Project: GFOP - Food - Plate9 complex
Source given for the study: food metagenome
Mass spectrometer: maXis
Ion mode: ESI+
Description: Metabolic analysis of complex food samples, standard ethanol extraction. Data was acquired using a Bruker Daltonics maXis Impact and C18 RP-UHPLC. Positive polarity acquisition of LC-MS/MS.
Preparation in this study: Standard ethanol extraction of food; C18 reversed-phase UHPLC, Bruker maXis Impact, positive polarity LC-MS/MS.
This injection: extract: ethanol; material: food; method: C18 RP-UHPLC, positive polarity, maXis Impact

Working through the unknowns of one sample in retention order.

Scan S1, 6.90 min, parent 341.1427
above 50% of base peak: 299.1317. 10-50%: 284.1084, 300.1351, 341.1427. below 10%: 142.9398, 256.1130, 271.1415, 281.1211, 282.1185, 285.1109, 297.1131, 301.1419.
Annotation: Tentative formulas, best first: C21H17N4O+ (63% of fragment height). Precursor loses C2H2O to 299.1317.

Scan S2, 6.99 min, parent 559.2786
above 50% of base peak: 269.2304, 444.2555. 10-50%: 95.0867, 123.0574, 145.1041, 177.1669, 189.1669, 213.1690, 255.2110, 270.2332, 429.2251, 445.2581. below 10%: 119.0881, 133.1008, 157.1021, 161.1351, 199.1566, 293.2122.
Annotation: Small ions: 157.1021 C12H13+, 95.0867 C7H11+.

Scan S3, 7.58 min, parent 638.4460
above 50% of base peak: 184.0766 [C12H10NO+]. 10-50%: 638.4473 [C32H65NO9P+ precursor]. below 10%: 86.0991, 89.0620, 124.0844, 125.0032, 144.0781, 155.0664, 177.1130, 185.0804, 496.3483, 607.3478.
Annotation: A weak lead: PC O-24:1;O2, C32H64NO9P, [M+H]+. (p = 0.73)

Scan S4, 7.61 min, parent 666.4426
above 50% of base peak: 184.0774 [C12H10NO+]. 10-50%: 622.0352, 666.4429 [C33H65NO10P+ precursor]. below 10%: 86.0987, 124.0832, 125.0026, 133.0900, 185.0793, 623.0356.
Annotation: A weak lead: PC 25:1;O2, C33H64NO10P, [M+H]+. (p = 0.82)

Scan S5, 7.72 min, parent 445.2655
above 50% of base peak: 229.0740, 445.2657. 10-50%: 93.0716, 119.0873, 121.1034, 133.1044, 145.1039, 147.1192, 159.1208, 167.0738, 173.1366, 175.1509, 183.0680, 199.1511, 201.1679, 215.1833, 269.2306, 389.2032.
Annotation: Precursor loses C4H8 to 389.2032. Small ions: 119.0873 C9H11+, 93.0716 C7H9+.

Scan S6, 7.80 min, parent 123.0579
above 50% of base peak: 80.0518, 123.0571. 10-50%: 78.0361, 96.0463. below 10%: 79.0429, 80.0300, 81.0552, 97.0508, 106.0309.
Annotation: Precursor loses HCN to 96.0463, HNCO to 80.0518, CH3NO to 78.0361.

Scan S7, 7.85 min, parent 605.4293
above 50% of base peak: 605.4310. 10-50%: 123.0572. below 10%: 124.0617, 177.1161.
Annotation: Tentative composition C30H62NaO10+. This ion alone may not settle the call.

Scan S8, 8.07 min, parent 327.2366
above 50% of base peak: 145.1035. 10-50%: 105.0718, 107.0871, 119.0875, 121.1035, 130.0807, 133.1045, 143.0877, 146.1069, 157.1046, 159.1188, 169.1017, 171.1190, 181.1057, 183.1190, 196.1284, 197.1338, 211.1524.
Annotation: Small ions: 119.0875 C9H11+, 107.0871 C8H11+, 105.0718 C8H9+.
